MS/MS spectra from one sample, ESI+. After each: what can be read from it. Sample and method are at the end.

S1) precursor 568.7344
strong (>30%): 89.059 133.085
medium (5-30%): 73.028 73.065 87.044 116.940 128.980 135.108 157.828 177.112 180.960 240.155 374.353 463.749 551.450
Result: Formula: undetermined. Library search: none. The spectrum may be mixed. Observed at 0.5 min. Energy setting: 35.

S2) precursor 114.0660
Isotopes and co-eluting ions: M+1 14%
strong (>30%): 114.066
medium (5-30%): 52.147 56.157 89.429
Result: The ion is C4H8N3O+. This scan alone may not settle the call. Observed at 0.7 min. Energy setting: 35.

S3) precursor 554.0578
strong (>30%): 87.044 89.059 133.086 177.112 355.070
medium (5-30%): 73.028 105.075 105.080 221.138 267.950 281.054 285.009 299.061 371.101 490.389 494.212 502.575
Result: Formula: undetermined. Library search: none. The spectrum may be mixed. Observed at 0.7 min. Energy setting: 35.

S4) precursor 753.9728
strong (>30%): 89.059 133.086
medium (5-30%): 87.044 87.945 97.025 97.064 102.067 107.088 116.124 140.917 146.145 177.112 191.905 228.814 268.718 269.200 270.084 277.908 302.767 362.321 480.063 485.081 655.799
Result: Formula: undetermined. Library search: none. The spectrum may be mixed. Observed at 0.7 min. Energy setting: 35.

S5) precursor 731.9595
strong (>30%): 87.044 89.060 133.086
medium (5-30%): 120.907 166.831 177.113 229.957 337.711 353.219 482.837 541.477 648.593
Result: Formula: undetermined. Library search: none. The spectrum may be mixed. Observed at 0.8 min. Energy setting: 35.

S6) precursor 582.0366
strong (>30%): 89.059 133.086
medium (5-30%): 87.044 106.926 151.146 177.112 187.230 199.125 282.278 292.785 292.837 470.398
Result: Formula: undetermined. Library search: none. The spectrum may be mixed. Observed at 0.5 min. Energy setting: 35.

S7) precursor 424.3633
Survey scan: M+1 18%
strong (>30%): 89.059 133.086 239.148 [C10H23O6+]
medium (5-30%): 216.163 315.728
Result: [M+NH4]+ of C22H46O6; probably Laureth-5, CCCCCCCCCCCCOCCOCCOCCOCCOCCO or a near isomer. Likely class: Organooxygen compounds. (p = 0.75). Observed at 0.8 min. Energy setting: 35.
Ranked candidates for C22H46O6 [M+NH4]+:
- 42% Laureth-5, CCCCCCCCCCCCOCCOCCOCCOCCOCCO
- 6% CCCCCCCCCCC(C)OCCOCCOCCOCCOCCO
- 4% CCCCCCCCC(C)CCOCCOCCOCCOCCOCCO
- 48% not listed

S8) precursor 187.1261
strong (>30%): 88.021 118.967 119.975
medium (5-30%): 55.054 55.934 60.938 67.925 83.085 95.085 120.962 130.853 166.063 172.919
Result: The ion is C9H19N2S+. This scan alone may not settle the call. Much of the strong signal is not assigned to this ion. Observed at 0.6 min. Energy setting: 35.

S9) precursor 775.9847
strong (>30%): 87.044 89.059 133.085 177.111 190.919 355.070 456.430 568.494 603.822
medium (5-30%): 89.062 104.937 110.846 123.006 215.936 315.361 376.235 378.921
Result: Formula: undetermined. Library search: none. The spectrum may be mixed. Observed at 0.8 min. Energy setting: 35.

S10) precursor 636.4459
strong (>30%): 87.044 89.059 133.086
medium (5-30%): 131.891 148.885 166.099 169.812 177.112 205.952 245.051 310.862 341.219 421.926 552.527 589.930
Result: Tentative formulas, best first: C36H62NO8+, score 0.20; C33H66NO8S+, score 0.08. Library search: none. Observed at 0.7 min. Energy setting: 35.

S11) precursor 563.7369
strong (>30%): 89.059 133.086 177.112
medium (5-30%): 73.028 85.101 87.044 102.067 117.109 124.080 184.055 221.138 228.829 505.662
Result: Formula: undetermined. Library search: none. The spectrum may be mixed. Observed at 0.6 min. Energy setting: 35.

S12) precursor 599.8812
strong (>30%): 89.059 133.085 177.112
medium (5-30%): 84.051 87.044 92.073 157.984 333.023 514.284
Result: Formula: undetermined. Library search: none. The spectrum may be mixed. Observed at 0.7 min. Energy setting: 35.

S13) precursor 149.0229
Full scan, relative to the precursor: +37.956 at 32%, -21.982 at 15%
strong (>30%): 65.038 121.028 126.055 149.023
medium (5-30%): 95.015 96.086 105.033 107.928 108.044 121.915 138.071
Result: The ion is C8H5O3+. Observed at 0.7 min. Energy setting: 35.

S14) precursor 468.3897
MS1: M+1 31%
strong (>30%): 89.059 133.085 283.175 [C12H27O7+]
medium (5-30%): 177.112 180.798 217.138 388.262
Result: Likely formula C24H50O7 ([M+NH4]+, ion C24H54NO7+). Likely class: Organooxygen compounds. (p = 0.76). Observed at 0.8 min. Energy setting: 35.
Ranked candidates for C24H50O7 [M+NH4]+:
- 14% Hexaethylene glycol monododecyl ether, CCCCCCCCCCCCOCCOCCOCCOCCOCCOCCO
- 10% CCCCCCCCCCC(C)OCCOCCOCCOCCOCCOCCO (in silico)
- 5% CC(C)CC(C)CC(CC(C)C)OCCOCCOCCOCCOCCOCCO
- 71% not listed

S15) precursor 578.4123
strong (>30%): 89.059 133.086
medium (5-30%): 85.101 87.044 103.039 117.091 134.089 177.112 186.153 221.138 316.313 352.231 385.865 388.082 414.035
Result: Tentative formulas, best first: C30H61NO7P+, score 0.11. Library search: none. The spectrum may be mixed. Observed at 0.7 min. Energy setting: 35.

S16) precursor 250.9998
strong (>30%): 59.049 [C3H7O+] 98.984
medium (5-30%): 59.050 [C3H7O+] 150.072 178.033 219.976
Result: Best ion formula, uncertain: C6H14Cl2O4P+. (p = 0.54) The spectrum may be mixed. Observed at 0.6 min. Energy setting: 35.
Ranked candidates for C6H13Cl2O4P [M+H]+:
- 24% Bis-(1-chloro-2-propyl) phosphate, CC(CCl)OP(=O)(O)OC(C)CCl
- 76% not listed

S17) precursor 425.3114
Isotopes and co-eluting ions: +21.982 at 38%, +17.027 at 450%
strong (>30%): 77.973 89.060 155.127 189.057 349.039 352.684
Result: Best ion formula, uncertain: C21H45O8+. This scan alone may not settle the call. Much of the strong signal is not assigned to this ion. Observed at 0.6 min. Energy setting: 35.

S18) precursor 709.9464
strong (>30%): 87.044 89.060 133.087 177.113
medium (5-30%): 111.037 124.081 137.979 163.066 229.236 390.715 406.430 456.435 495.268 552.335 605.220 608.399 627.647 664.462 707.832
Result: Formula: undetermined. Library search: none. The spectrum may be mixed. Observed at 0.7 min. Energy setting: 35.

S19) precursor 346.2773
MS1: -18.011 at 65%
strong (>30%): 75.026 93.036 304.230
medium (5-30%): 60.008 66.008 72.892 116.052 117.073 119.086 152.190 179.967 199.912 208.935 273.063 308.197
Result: Losses from the precursor: C3H6 to 304.230. Tentative formulas, best first: C19H40NO2S+, score 0.08. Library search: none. Observed at 0.7 min. Energy setting: 35.

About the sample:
Instrument: Obitrap ID-X Tribrid
Study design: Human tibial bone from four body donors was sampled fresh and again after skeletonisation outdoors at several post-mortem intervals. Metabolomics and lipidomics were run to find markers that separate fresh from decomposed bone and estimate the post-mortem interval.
Sample metadata: run type: blank; method: HILIC, positive ESI, metabolomics
Study: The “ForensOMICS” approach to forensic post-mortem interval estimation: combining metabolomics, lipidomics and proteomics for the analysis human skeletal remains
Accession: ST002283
